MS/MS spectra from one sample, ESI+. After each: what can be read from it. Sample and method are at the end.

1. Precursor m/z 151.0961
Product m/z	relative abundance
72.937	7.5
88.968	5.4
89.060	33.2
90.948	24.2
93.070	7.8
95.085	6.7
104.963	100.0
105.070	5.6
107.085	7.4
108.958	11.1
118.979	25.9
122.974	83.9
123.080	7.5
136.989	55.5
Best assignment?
Likely formula C6H14O4 ([M+H]+, ion C6H15O4+). Much of the strong signal is not assigned to this ion. RT = 12.3 min

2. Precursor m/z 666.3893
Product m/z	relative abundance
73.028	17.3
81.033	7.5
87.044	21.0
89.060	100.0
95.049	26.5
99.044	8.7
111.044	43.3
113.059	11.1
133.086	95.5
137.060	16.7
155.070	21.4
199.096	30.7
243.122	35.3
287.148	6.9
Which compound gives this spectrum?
Small ions: 89.060 C4H9O2+, 87.044 C4H7O2+, 73.028 C3H5O2+. RT = 12.3 min

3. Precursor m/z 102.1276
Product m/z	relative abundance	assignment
56.050	0.6
57.070	0.7	C4H9+ (C2H7N lost)
58.065	4.7	C3H8N+ (C3H8 lost)
72.081	1.5	C4H10N+ (C2H6 lost)
74.060	2.7
74.096	10.7	C4H12N+ (C2H4 lost)
102.128	100.0	precursor
Which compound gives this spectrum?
[M+H]+ of C6H15N, probably Triethylamine, CCN(CC)CC. RT = 12.4 min.
Structure candidates for C6H15N [M+H]+, most likely first: Triethylamine, CCN(CC)CC 76%; none of these 24%

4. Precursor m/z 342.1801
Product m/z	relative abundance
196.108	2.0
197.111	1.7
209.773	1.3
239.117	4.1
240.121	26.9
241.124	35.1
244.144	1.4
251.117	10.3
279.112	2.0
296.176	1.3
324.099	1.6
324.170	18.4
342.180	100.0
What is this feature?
Ion formula probably C19H24N3O3+. RT = 12.4 min

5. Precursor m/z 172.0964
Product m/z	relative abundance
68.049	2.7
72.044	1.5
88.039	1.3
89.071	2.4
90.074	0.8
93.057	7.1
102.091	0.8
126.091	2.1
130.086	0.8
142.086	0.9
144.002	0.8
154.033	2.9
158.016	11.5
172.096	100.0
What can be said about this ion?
The ion is C8H14NO3+. A better scan would help confirm this. RT = 12.3 min

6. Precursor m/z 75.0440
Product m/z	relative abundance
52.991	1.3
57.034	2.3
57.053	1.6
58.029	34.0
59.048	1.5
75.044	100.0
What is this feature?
Likely formula C3H6O2 ([M+H]+, ion C3H7O2+). RT = 12.4 min

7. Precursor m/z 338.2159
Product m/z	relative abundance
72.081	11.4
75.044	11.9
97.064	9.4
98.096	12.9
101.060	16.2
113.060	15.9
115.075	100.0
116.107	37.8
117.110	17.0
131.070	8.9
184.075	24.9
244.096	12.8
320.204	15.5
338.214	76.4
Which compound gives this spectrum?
Tentative formulas, best first: C15H32NO7+ (score 0.84, explains 77%). The first would be C15H31NO7 as [M+H]+. Assuming C15H32NO7+: fragments: 131.070 C6H11O3+, 116.107 C6H14NO+, 115.075 C6H11O2+, 113.060 C6H9O2+, 101.060 C5H9O2+, 98.096 C6H12N+, 97.064 C6H9O+, 75.044 C3H7O2+, 72.081 C4H10N+. RT = 12.4 min

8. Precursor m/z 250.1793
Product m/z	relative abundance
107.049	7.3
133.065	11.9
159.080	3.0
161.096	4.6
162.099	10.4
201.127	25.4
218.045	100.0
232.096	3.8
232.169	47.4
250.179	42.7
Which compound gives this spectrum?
The ion is C15H24NO2+. RT = 12.3 min

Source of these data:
Mass spectrometer: Q Exactive HF
Preparation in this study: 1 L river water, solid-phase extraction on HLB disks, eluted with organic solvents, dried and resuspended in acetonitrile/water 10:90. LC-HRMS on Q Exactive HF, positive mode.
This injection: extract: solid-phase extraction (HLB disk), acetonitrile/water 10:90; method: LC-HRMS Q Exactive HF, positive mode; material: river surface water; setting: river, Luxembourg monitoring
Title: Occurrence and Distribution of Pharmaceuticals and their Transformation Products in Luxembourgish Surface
